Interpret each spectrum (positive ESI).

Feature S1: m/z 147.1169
147.1171 <100.00> C11H15+ precursor | 123.9645 <40.53> | 119.0860 <37.55> C9H11+ (C2H4 lost) | 64.9275 <17.59> | 91.0541 <7.97> C7H7+ (C4H8 lost) | 105.0704 <7.32> C8H9+ (C3H6 lost) | 132.0942 <6.51> C10H12+• | 117.0699 <6.34> C9H9+ (C2H6 lost) | 104.1068 <4.33>
Identity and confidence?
The ion is C11H15+. tR 18.3 min.
Candidates for C11H16O [M+H-H2O]+, with the chance of each: p-tert-Butylbenzyl alcohol, CC(C)(C)c1ccc(CO)cc1 (19%) | 2-tert-butyl-4-methylidenecyclohexa-2,5-dien-1-ol, C=C1C=CC(O)C(C(C)(C)C)=C1 (5%) | something else (76%)

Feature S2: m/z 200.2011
200.2012 <100.00> C12H26NO+ precursor | 88.0759 <11.15> C4H10NO+ (C8H16 lost) | 57.0703 <10.30> C4H9+ (C8H17NO lost) | 102.0916 <5.29> C5H12NO+ (C7H14 lost) | 74.0602 <4.21> C3H8NO+ (C9H18 lost) | 71.0858 <1.51> C5H11+ (C7H15NO lost) | 69.0702 <0.80> C5H9+ (C7H17NO lost) | 117.9591 <0.74> | 85.0647 <0.68> C5H9O+ (C7H17N lost) | 71.0493 <0.65> C4H7O+ (C8H19N lost) | 116.1071 <0.62> C6H14NO+ (C6H12 lost) | 159.1162 <0.60> | 115.9008 <0.55> | 60.0446 <0.51> C2H6NO+ (C10H20 lost)
What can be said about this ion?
[M+H]+ of C12H25NO; probably Dodecanamide, CCCCCCCCCCCC(N)=O or a near isomer. Likely class: Fatty Acyls. tR 18.0 min.
Candidates for C12H25NO [M+H]+, with the chance of each: Dodecanamide, CCCCCCCCCCCC(N)=O (75%) | something else (25%)

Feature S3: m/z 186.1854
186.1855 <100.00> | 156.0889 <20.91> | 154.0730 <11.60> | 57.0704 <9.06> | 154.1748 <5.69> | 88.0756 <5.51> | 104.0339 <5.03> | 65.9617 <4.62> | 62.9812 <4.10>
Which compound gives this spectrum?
Tentative composition C11H24NO+. tR 17.6 min.

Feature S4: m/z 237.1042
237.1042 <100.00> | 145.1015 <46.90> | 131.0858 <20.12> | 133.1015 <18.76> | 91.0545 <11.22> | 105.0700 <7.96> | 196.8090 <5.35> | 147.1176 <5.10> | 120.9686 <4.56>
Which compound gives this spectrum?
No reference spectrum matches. Tentative formulas, best first: C13H18O2P+ (score 0.17, explains 84%); C15H18K+ (score 0.08, explains 84%). By mass alone: 147.1176 C11H15+, 145.1015 C11H13+, 133.1015 C10H13+, 131.0858 C10H11+, 105.0700 C8H9+, 91.0545 C7H7+. Possible markers: 91.0545 (benzyl or tropylium). tR 18.1 min.

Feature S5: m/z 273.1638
273.1643 <100.00> C21H21+ precursor | 143.0859 <62.79> C11H11+ (C10H10 lost) | 128.0625 <31.01> C10H8+• | 251.7830 <5.97> | 239.7742 <5.97> | 77.0422 <5.35> | 75.9319 <4.98>
Best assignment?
Tentative composition C21H21+. tR 18.4 min.

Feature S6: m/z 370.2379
303.1746 <100.00> C22H23O+ (CH9NO2 lost) | 277.1591 <77.49> C20H21O+ (C3H11NO2 lost) | 321.1851 <74.07> C22H25O2+ (CH7NO lost) | 233.1324 <46.36> | 370.2381 <37.87> C23H32NO3+ precursor | 218.1091 <31.03> | 231.1173 <30.93> | 219.1168 <30.35> | 205.1012 <20.56> | 259.1480 <11.10> C20H19+ (C3H13NO3 lost) | 247.1487 <9.29> | 289.1586 <9.00> C21H21O+ (C2H11NO2 lost) | 273.1639 <8.66> C21H21+ (C2H11NO3 lost) | 232.1251 <8.52>
Annotation?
Likely formula C23H28O3 ([M+NH4]+, ion C23H32NO3+). tR 18.2 min.

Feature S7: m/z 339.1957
322.3191 <100.00> | 161.0961 <92.04> C11H13O+ (C11H14O2 lost) | 55.0547 <51.50> C4H7+ | 304.3086 <47.67> | 69.0701 <44.40> C5H9+ | 57.0704 <40.73> C4H9+ | 339.1956 <34.24> C22H27O3+ precursor | 105.0701 <33.23> C8H9+ | 119.0857 <30.37> C9H11+ | 143.0859 <28.86> C11H11+ (C11H16O3 lost) | 97.1013 <26.50> C7H13+ | 83.0856 <26.21> C6H11+ | 131.0857 <23.23> C10H11+ | 95.0856 <13.43> C7H11+
What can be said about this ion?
Tentative composition C22H27O3+. This spectrum alone may not be enough to confirm it. tR 18.2 min.

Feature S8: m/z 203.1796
203.1798 <100.00> C15H23+ precursor | 147.1171 <37.38> C11H15+ (C4H8 lost) | 119.0857 <12.98> C9H11+ (C6H12 lost) | 173.1325 <11.16> C13H17+ (C2H6 lost) | 145.1015 <10.30> C11H13+ (C4H10 lost) | 159.1172 <10.03> C12H15+ (C3H8 lost) | 133.1011 <9.19> C10H13+ (C5H10 lost) | 175.1487 <8.53> C13H19+ (C2H4 lost) | 105.0701 <7.10> C8H9+ (C7H14 lost) | 201.1651 <5.22> | 161.1329 <4.65> C12H17+ (C3H6 lost) | 91.0544 <3.30> C7H7+ (C8H16 lost) | 117.0700 <2.76> C9H9+ (C6H14 lost) | 131.0859 <1.52> C10H11+ (C5H12 lost)
What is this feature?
Tentatively 2,6-di-tert-butyl-4-methylphenol, Cc1cc(C(C)(C)C)c(O)c(C(C)(C)C)c1 (C15H24O, [M+H-H2O]+). tR 18.2 min.
Candidates for C15H24O [M+H-H2O]+, with the chance of each: 2,6-di-tert-butyl-4-methylphenol, Cc1cc(C(C)(C)C)c(O)c(C(C)(C)C)c1 (57%) | something else (43%)

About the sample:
Sample: run type: medium control
Dataset: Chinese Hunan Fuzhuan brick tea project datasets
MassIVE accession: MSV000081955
